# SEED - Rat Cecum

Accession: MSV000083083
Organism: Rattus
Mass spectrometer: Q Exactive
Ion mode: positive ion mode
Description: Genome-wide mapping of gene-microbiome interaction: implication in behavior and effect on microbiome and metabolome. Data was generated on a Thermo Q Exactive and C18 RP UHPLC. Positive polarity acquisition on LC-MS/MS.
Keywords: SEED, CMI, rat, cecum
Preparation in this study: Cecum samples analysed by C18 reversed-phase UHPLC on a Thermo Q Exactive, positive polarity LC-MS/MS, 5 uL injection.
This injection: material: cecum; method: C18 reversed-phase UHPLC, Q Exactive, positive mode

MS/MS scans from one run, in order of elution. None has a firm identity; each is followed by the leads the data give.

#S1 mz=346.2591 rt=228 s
60.0448 (I=1000) = C2H6NO+ | 61.9246 (I=37) | 85.0650 (I=94) = C5H9O+
147.1175 (I=53) = C11H15+ | 160.1333 (I=186) = C8H18NO2+ | 173.1154 (I=60)
258.0670 (I=45) | 346.2607 (I=67) = precursor
-> Best ion formula, uncertain: C18H36NO5+. A better scan would help confirm this.

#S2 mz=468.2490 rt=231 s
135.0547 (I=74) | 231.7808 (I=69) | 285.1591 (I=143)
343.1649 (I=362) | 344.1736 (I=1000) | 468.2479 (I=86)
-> Tentative formulas, best first: C26H34N3O5+ (score 0.54, explains 90%). The first would be C26H33N3O5 as [M+H]+. If C26H34N3O5+: peaks explained: 343.1649 C19H23N2O4+, 285.1591 C17H21N2O2+, 135.0547 C7H7N2O+.

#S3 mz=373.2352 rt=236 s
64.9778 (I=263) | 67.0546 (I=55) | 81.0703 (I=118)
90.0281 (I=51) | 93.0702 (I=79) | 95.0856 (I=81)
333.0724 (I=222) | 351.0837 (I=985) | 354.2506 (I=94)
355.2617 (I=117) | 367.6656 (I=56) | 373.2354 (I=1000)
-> Best ion formula, uncertain: C21H34NaO4+. A better scan would help confirm this. Much of the strong signal is not assigned to this ion.

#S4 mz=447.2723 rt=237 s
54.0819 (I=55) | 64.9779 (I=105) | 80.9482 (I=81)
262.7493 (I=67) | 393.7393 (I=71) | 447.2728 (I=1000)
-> Best ion formula, uncertain: C24H40NaO6+.

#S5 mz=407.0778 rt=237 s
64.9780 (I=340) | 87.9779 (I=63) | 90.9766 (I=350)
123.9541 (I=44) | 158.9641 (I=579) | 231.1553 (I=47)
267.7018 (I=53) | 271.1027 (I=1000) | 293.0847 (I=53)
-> Likely inorganic or metal-containing ion.

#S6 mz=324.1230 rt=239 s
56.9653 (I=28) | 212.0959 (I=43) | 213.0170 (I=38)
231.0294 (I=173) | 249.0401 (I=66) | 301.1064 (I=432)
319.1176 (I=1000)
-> Best ion formula, uncertain: C19H18NO4+. This ion alone may not settle the call. Much of the strong signal is not assigned to this ion.

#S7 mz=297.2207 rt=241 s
64.9778 (I=43) | 85.0648 (I=173) = C5H9O+ | 85.0704 (I=39)
95.0855 (I=67) = C7H11+ | 145.1016 (I=46) = C11H13+ | 157.1019 (I=80) = C12H13+
158.9279 (I=49) | 171.1168 (I=59) = C13H15+ | 176.9384 (I=58)
183.1172 (I=59) = C14H15+ | 185.1329 (I=77) = C14H17+ | 197.1324 (I=53) = C15H17+
199.1478 (I=40) = C15H19+ (C6H10O lost) | 215.1424 (I=91) = C15H19O+ (C6H10 lost) | 223.1491 (I=74) = C17H19+ (C4H10O lost)
231.1409 (I=41) | 232.9280 (I=216) | 241.1583 (I=59) = C17H21O+ (C4H8 lost)
250.9388 (I=82) | 279.2098 (I=196) = C21H27+ (H2O lost) | 286.0450 (I=50)
297.2206 (I=1000) = precursor
-> Composition C21H29O+; not identified further. Class: Steroids and steroid derivatives.
Possible structures (probability): 26% 7-Dehydropregnenolone, CC(=O)C1CCC2C3=CC=C4CC(O)CCC4(C)C3CCC12C as [M+H-H2O]+; 18% CC(=O)C1CCC2C3=CC=C4C=CCCC4(C)C3CCC12C as [M+H]+; 56% not listed

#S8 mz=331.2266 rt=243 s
81.0700 (I=65) = C6H9+ | 82.9450 (I=1000) | 85.0648 (I=284) = C5H9O+
95.0858 (I=254) = C7H11+ | 107.0857 (I=194) = C8H11+ | 119.0857 (I=73) = C9H11+
121.1013 (I=155) = C9H13+ | 133.1013 (I=174) = C10H13+ | 147.1171 (I=214) = C11H15+
159.1168 (I=131) = C12H15+ | 171.1171 (I=122) = C13H15+ | 173.1323 (I=133) = C13H17+
187.1485 (I=67) = C14H19+ | 197.1317 (I=100) = C15H17+ | 237.0464 (I=69)
253.1948 (I=267) = C19H25+ (C2H6O3 lost) | 261.0647 (I=124) | 271.2035 (I=271)
289.2162 (I=302) = C19H29O2+ (C2H2O lost) | 295.2048 (I=113) = C21H27O+ (2 H2O lost) | 313.2164 (I=471) = C21H29O2+ (H2O lost)
331.2264 (I=846) = precursor
-> Composition C21H31O3+; not identified further.
Possible structures for C21H30O3 [M+H]+ (probability): 7% 4beta,5beta-Epoxypregnane-3,20-dione, CC(=O)C1CCC2C3CCC45OC4C(=O)CCC5(C)C3CCC12C; 3% CC(=O)C1CCC2C3CC(=O)C4CC(=O)CCC4(C)C3CCC12C; 90% not listed

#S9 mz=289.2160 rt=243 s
71.0494 (I=37) = C4H7O+ | 81.0699 (I=24) = C6H9+ | 85.0650 (I=80) = C5H9O+
90.9765 (I=168) | 95.0856 (I=23) = C7H11+ | 97.0648 (I=476) = C6H9O+
107.0852 (I=23) = C8H11+ | 122.0966 (I=39) | 133.1005 (I=25) = C10H13+
145.1007 (I=26) = C11H13+ | 147.1164 (I=26) = C11H15+ | 159.1170 (I=33) = C12H15+
161.1331 (I=30) = C12H17+ | 187.1482 (I=34) = C14H19+ | 203.1805 (I=25) = C15H23+ (C4H6O2 lost)
205.1578 (I=21) = C14H21O+ (C5H8O lost) | 229.1945 (I=26) = C17H25+ (C2H4O2 lost) | 245.1892 (I=22) = C17H25O+ (C2H4O lost)
247.1818 (I=21) | 253.1954 (I=31) = C19H25+ (2 H2O lost) | 271.2049 (I=39) = C19H27O+ (H2O lost)
289.2158 (I=1000) = precursor
-> Ion C19H29O2+, likely [M+H]+ of C19H28O2; structure open.
Possible structures for C19H28O2 [M+H]+ (probability): 11% CC(=O)C1(C)CCC2C(CCC3=CC(=O)CCC32C)C1C; 7% 17beta-hydroxy-5-androsten-3-one, CC12CCC(=O)CC1=CCC1C2CCC2(C)C(O)CCC12; 4% Benorterone, CC12CCC(=O)C=C1CC1C2CCC2(C)C1CCC2(C)O; 78% not listed

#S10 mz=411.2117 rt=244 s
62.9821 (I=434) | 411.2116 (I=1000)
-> Best ion formula, uncertain: C24H31N2O2S+. A better scan would help confirm this.

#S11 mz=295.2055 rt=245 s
81.0700 (I=70) = C6H9+ | 85.0652 (I=83) = C5H9O+ | 106.0796 (I=54)
141.0699 (I=88) = C11H9+ | 155.0868 (I=66) | 195.1154 (I=61)
197.1337 (I=72) | 208.1980 (I=63) | 211.1482 (I=97) = C16H19+ (C5H8O lost)
213.1268 (I=141) = C15H17O+ (C6H10 lost) | 239.1428 (I=90) = C17H19O+ (C4H8 lost) | 247.9690 (I=78)
253.1940 (I=87) | 267.2104 (I=108) = C20H27+ (CO lost) | 277.2164 (I=105)
295.2045 (I=1000) = precursor
-> Composition C21H27O+; not identified further. A better scan would help confirm this.

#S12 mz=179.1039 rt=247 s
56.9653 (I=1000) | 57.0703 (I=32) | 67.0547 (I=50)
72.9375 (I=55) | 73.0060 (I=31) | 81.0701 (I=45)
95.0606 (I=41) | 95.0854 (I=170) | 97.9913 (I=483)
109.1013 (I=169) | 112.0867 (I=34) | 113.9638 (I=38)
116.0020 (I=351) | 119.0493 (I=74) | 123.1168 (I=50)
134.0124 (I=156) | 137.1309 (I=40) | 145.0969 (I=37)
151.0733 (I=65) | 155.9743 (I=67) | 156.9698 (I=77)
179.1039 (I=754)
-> Low-mass fragments fit 123.1168 C9H15+, 109.1013 C8H13+, 95.0854 C7H11+.

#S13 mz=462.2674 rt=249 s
81.0702 (I=89) = C6H9+ | 93.0700 (I=99) = C7H9+ | 95.0856 (I=90) = C7H11+
105.0701 (I=90) = C8H9+ | 107.0855 (I=233) = C8H11+ | 119.0859 (I=78) = C9H11+
126.0219 (I=1000) = C2H8NO3S+ | 133.1013 (I=86) = C10H13+ | 145.1012 (I=225) = C11H13+
157.1012 (I=96) = C12H13+ | 159.1165 (I=233) = C12H15+ | 199.1481 (I=290) = C15H19+
208.0632 (I=197) = C7H14NO4S+ | 209.1327 (I=287) = C16H17+ | 213.1646 (I=183) = C16H21+
227.1439 (I=107) = C16H19O+ | 227.1783 (I=125) | 255.2088 (I=328)
309.2566 (I=89) = C23H33+ | 319.2418 (I=381) = C24H31+ | 337.2531 (I=753) = C24H33O+
462.2669 (I=445) = precursor
-> Best ion formula, uncertain: C26H40NO4S+.

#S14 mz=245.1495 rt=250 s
55.0547 (I=34) | 57.0704 (I=74) = C4H9+ | 61.0401 (I=693)
69.0702 (I=632) = C5H9+ | 71.0494 (I=21) | 71.0858 (I=150) = C5H11+
86.0965 (I=65) = C5H12N+ | 87.0190 (I=77) = C2H3N2O2+ | 87.0805 (I=49) = C5H11O+
111.1168 (I=376) = C8H15+ | 114.0548 (I=24) | 139.1117 (I=1000) = C9H15O+
140.1151 (I=48) | 156.1384 (I=191) = C9H18NO+ (C2H3NO3 lost) | 157.0611 (I=32)
157.1223 (I=197) = C9H17O2+ (C2H4N2O2 lost) | 182.1174 (I=43) = C10H16NO2+ (CH5NO2 lost) | 184.1331 (I=35)
199.1441 (I=91) = C10H19N2O2+ (CH2O2 lost) | 203.1278 (I=24) | 227.1389 (I=89) = C11H19N2O3+ (H2O lost)
245.1495 (I=54) = precursor
-> [M+H]+ of C11H20N2O4; best candidate, uncertain: 2-(carbamoylcarbamoyl)-2-ethyl-3-methylhexanoic acid, CCCC(C)C(CC)(C(=O)O)C(=O)NC(N)=O.
Possible structures for C11H20N2O4 [M+H]+ (probability): 67% 2-(carbamoylcarbamoyl)-2-ethyl-3-methylhexanoic acid, CCCC(C)C(CC)(C(=O)O)C(=O)NC(N)=O; 33% not listed

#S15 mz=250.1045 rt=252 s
57.9302 (I=62) | 59.8894 (I=50) | 59.8927 (I=60)
69.0702 (I=63) = C5H9+ | 72.9378 (I=59) | 124.0968 (I=58)
179.1038 (I=1000) = C9H16NaO2+ (C2HNO2 lost) | 182.0501 (I=292) | 250.1056 (I=833) = precursor
-> Best ion formula, uncertain: C11H17NNaO4+. This ion alone may not settle the call.

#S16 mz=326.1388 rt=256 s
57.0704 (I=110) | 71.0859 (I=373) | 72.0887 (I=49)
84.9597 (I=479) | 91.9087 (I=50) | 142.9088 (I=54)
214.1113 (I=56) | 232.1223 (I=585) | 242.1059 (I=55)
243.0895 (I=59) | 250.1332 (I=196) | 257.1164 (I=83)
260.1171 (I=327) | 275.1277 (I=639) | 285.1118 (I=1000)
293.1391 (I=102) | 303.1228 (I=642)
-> Low-mass fragments fit 71.0859 C5H11+, 57.0704 C4H9+.

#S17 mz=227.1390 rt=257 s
55.0547 (I=49) = C4H7+ | 57.0704 (I=37) | 69.0338 (I=31)
69.0702 (I=606) = C5H9+ | 70.0735 (I=22) | 71.0858 (I=34)
86.0601 (I=48) = C4H8NO+ | 86.0965 (I=34) | 87.0190 (I=103) = C2H3N2O2+
97.0285 (I=131) = C5H5O2+ | 111.1169 (I=91) = C8H15+ | 114.0550 (I=57) = C5H8NO2+
129.0656 (I=96) = C5H9N2O2+ (C6H10O lost) | 132.0657 (I=30) | 139.1117 (I=1000) = C9H15O+ (C2H4N2O2 lost)
140.1150 (I=53) | 156.1388 (I=49) = C9H18NO+ (C2HNO2 lost) | 157.0609 (I=641) = C6H9N2O3+ (C5H10 lost)
227.1392 (I=45) = precursor
-> Likely pentobarbital, CCCC(C)C1(CC)C(=O)NC(=O)NC1=O (C11H18N2O3, [M+H]+).
Possible structures for C11H18N2O3 [M+H]+ (probability): 79% pentobarbital, CCCC(C)C1(CC)C(=O)NC(=O)NC1=O; 4% 5-ethyl-5-pentan-3-yl-1,3-diazinane-2,4,6-trione, CCC(CC)C1(CC)C(=O)NC(=O)NC1=O; 3% Amobarbital, CCC1(CCC(C)C)C(=O)N=C(O)NC1=O; 14% not listed

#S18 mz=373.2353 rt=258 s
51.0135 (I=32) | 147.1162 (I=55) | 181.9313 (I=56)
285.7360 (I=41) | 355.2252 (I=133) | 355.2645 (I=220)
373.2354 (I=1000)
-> Best ion formula, uncertain: C21H34NaO4+.

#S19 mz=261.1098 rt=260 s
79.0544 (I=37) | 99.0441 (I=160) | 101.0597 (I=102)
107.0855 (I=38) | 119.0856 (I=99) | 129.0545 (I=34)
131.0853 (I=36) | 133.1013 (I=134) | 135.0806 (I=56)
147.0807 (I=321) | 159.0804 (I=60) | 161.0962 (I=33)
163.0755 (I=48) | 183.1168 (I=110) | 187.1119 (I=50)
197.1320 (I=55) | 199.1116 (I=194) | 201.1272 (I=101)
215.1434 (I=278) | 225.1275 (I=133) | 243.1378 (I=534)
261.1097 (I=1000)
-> Best ion formula, uncertain: C13H18NaO4+. A better scan would help confirm this.

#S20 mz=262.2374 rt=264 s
56.0499 (I=43) = C3H6N+ | 58.0656 (I=69) = C3H8N+ | 64.9778 (I=31)
74.0605 (I=117) = C3H8NO+ | 82.9888 (I=24) | 88.0760 (I=40) = C4H10NO+
122.0808 (I=50) = C4H12NO3+ | 195.8101 (I=28) | 214.2164 (I=409) = C13H28NO+ (CH4O2 lost)
219.8783 (I=26) | 262.2376 (I=1000) = precursor
-> Tentatively N,N-bis(2-hydroxyethyl)decan-1-amine oxide, CCCCCCCCCC[N+]([O-])(CCO)CCO or a related isomer (C14H31NO3, [M+H]+).
Possible structures for C14H31NO3 [M+H]+ (probability): 63% N,N-bis(2-hydroxyethyl)decan-1-amine oxide, CCCCCCCCCC[N+]([O-])(CCO)CCO; 37% not listed

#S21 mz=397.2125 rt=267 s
55.0548 (I=33) | 83.0861 (I=84) = C6H11+ | 126.0918 (I=112) = C7H12NO+
155.1410 (I=22) | 272.0983 (I=46) | 272.1278 (I=1000) = C16H18NO3+
273.1320 (I=110) | 347.3070 (I=28) | 356.8955 (I=22)
-> Best ion formula, uncertain: C23H29N2O4+.

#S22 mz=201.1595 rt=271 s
57.0704 (I=648) = C4H9+ | 61.0401 (I=337) | 71.0858 (I=1000) = C5H11+
72.0892 (I=29) | 113.0980 (I=25) | 113.1326 (I=33)
138.0346 (I=25) | 158.1544 (I=36) | 159.1180 (I=37)
196.7773 (I=26)
-> Ion C10H21N2O2+, likely [M+H]+ of C10H20N2O2; structure open.
